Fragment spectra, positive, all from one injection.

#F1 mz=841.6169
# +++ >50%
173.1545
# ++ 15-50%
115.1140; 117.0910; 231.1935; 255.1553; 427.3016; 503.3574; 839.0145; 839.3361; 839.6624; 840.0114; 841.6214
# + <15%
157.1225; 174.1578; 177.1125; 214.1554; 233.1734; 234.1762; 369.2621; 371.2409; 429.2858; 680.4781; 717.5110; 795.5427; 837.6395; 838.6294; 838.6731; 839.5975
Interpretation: Low-mass fragments fit 173.1545 C10H21O2+. tR 9.8 min.

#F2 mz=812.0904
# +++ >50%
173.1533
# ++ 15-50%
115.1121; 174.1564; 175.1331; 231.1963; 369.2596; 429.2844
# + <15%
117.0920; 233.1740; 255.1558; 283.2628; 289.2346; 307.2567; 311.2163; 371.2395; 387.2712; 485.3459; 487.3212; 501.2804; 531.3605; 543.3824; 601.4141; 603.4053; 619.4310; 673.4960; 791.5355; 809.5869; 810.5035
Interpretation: Low-mass fragments fit 117.0920 C6H13O2+, 115.1121 C7H15O+. tR 9.6 min.

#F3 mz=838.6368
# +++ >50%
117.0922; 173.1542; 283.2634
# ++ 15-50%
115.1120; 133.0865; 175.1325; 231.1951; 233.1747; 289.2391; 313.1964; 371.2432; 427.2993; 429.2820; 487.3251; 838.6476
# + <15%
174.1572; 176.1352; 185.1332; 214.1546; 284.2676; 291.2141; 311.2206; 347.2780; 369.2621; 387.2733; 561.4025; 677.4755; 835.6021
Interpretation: Low-mass fragments fit 173.1542 C10H21O2+, 133.0865 C6H13O3+. Possible markers: 133.0865 (polyethylene glycol unit). tR 9.8 min.

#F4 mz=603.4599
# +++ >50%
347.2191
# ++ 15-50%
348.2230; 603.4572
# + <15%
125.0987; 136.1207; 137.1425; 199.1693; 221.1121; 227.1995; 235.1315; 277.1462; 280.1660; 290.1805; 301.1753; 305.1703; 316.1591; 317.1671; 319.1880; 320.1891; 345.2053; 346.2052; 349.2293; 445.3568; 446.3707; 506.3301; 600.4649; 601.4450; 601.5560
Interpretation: Best ion formula, uncertain: C37H63O6+. A better scan would help confirm this. tR 9.3 min.

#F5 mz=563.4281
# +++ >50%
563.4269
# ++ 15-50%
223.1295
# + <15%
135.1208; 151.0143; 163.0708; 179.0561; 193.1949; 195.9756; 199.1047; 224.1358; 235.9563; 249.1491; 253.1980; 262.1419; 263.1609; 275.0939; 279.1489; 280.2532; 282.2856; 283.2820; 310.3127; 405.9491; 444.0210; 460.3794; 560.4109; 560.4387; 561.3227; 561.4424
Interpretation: Best ion formula, uncertain: C32H60NaO6+. tR 9.3 min.

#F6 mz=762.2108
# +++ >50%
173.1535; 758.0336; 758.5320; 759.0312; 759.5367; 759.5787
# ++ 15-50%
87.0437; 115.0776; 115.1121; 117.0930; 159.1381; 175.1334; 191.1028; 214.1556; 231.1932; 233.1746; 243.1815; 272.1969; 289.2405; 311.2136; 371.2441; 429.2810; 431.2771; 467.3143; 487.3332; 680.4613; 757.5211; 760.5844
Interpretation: Low-mass fragments fit 115.1121 C7H15O+, 87.0437 C4H7O2+. tR 9.3 min.

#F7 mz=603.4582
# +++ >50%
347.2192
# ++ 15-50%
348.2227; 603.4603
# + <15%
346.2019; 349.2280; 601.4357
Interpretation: Best ion formula, uncertain: C37H63O6+. A better scan would help confirm this. tR 9.5 min.

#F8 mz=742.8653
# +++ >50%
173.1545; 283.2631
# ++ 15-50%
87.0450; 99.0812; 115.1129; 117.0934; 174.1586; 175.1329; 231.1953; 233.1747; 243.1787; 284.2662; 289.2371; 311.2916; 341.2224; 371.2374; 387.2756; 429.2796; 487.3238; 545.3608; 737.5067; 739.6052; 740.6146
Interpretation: Low-mass fragments fit 173.1545 C10H21O2+, 99.0812 C6H11O+, 87.0450 C4H7O2+. tR 9.7 min.

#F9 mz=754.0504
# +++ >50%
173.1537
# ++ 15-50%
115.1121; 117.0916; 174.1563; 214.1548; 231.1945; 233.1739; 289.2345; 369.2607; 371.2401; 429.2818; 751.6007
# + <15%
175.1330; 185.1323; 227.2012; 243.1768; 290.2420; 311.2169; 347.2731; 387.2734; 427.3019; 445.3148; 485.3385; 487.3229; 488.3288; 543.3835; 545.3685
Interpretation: Low-mass fragments fit 117.0916 C6H13O2+, 115.1121 C7H15O+. tR 9.2 min.

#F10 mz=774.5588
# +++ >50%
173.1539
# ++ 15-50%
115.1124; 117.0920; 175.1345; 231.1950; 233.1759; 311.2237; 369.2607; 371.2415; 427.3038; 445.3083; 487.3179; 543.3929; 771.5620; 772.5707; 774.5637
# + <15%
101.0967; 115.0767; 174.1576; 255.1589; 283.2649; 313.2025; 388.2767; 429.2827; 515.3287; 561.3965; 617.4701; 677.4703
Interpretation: Low-mass fragments fit 117.0920 C6H13O2+, 115.1124 C7H15O+, 101.0967 C6H13O+. tR 9.5 min.

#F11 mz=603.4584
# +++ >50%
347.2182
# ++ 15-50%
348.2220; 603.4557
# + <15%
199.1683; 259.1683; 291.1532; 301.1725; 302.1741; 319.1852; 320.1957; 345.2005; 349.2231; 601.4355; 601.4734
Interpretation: Best ion formula, uncertain: C37H63O6+. A better scan would help confirm this. tR 9.4 min.

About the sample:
Sample origin: Homo sapiens
Instrument: maXis
Run details: side: Right; clinical group: transplant recipients, chronic illness; treatment: immunosuppressant therapy after organ transplant; time: clinic visit; method: reverse phase C18, ESI positive, maXis Impact HD; material: hand skin swab; extract: methanol 100%
Title: ImmunosuppressantStudy Skin mzXML PUBLIC
